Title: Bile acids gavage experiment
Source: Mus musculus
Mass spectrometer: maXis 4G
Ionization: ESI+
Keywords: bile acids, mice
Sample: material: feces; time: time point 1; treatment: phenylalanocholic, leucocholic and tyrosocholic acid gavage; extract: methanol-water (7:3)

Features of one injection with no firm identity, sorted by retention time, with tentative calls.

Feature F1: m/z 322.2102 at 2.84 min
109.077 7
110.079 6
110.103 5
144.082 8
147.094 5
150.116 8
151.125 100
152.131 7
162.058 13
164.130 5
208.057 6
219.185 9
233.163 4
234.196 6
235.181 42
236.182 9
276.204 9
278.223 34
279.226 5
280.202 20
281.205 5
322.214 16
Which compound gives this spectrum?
Losses from the precursor: C2H2O to 280.202, CO2 to 278.223. Small ions: 109.077 C6H9N2+. Formula: undetermined. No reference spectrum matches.

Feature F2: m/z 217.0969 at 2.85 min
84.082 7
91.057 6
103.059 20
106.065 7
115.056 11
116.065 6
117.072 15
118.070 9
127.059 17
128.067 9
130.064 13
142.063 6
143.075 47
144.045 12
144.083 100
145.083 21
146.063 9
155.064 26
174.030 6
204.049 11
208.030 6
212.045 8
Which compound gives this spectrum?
Likely formula C12H12N2O2 ([M+H]+, ion C12H13N2O2+). Some main peaks are unassigned, so the spectrum may be mixed.

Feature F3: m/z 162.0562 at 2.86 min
77.042 6 C3H9S+ loss of C3H3NO2
89.044 91
90.050 8
91.054 4
100.022 7 C4H6NS+ loss of C2H6O2
104.054 7 C4H10NS+ loss of C2H2O2
105.059 6
106.068 5 C4H12NS+ loss of C2O2
107.054 18 C4H11OS+ loss of C2HNO
108.051 5
114.038 4 C5H8NS+ loss of CH4O2
115.043 5
116.053 100 C5H10NS+ loss of CH2O2
117.060 22
126.036 6
132.050 4
133.054 14
134.064 32 C5H12NOS+ loss of CO
135.067 6
144.048 26 C6H10NOS+ loss of H2O
145.052 8
162.057 9 precursor
Which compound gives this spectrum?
Best ion formula, uncertain: C6H12NO2S+. The call may need more than this one scan.

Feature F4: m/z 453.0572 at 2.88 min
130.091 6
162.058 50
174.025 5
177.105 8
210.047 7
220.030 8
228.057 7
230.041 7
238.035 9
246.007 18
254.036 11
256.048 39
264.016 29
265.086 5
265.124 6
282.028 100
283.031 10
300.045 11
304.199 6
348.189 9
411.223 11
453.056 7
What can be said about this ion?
Tentative formulas, best first: C18H17N2O10S+ (82% of fragment height). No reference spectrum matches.

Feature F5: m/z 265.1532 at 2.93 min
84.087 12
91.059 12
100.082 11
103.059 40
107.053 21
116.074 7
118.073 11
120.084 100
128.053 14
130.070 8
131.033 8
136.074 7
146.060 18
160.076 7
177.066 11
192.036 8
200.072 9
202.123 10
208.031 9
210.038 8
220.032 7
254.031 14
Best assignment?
Likely formula C14H20N2O3 ([M+H]+, ion C14H21N2O3+). Some main peaks are unassigned, so the spectrum may be mixed.

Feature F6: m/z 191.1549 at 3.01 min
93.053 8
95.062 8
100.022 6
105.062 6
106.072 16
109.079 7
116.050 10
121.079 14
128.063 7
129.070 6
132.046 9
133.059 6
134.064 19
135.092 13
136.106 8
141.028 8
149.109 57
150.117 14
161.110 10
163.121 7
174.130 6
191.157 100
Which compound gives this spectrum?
Losses from the precursor: NH3 to 174.130, C3H6 to 149.109. Formula: undetermined. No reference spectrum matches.

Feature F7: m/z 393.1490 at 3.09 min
136.052 3
203.081 2
204.090 5
216.088 100
217.092 11
218.100 5
219.102 2
225.064 4
226.073 4
229.095 3
230.103 10
240.088 58
241.093 9
246.099 11
247.099 3
258.098 2
268.080 8
272.115 5
283.092 2
300.109 25 C14H14N5O3+ loss of C2H7NO3
301.111 3
Best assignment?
[M+H]+ of C16H20N6O6; best candidate, uncertain: COC(=O)NC(C(=O)OC)C(O)Cc1c(C)nc2n(C)c3nc[nH]c3c(=O)n12. Likely class: Carboxylic acids and derivatives.
Possible structures for C16H20N6O6 [M+H]+ (probability): 0.64 COC(=O)NC(C(=O)OC)C(O)Cc1c(C)nc2n(C)c3nc[nH]c3c(=O)n12; 0.03 COC(=O)NC(CC(O)c1c(C)nc2n(C)c3nc[nH]c3c(=O)n12)C(=O)OC (in silico); 0.33 not listed

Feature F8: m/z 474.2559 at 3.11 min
123.047 14
124.053 5
165.056 10
170.058 2
221.129 21 C12H17N2O2+
222.113 100 C12H16NO3+
223.114 13
236.126 6
237.132 3
239.139 6 C12H19N2O3+
292.201 5 C16H26N3O2+
293.185 15 C16H25N2O3+
310.213 9 C16H28N3O3+
457.230 5
458.231 2
474.256 17 precursor
What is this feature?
Tentatively NCCCN(CCCCNC(=O)CCc1ccc(O)c(O)c1)C(=O)CCc1ccc(O)c(O)c1 or a related isomer (C25H35N3O6, [M+H]+). Likely class: Phenols.
Possible structures for C25H35N3O6 [M+H]+ (probability): 0.25 Di-dihydrocaffeoyl spermidine, O=C(CCc1ccc(O)c(O)c1)NCCCCNCCCNC(=O)CCc1ccc(O)c(O)c1; 0.20 NCCCCN(CCCNC(=O)CCc1ccc(O)c(O)c1)C(=O)CCc1ccc(O)c(O)c1; 0.17 NCCCN(CCCCNC(=O)CCc1ccc(O)c(O)c1)C(=O)CCc1ccc(O)c(O)c1; 0.38 not listed
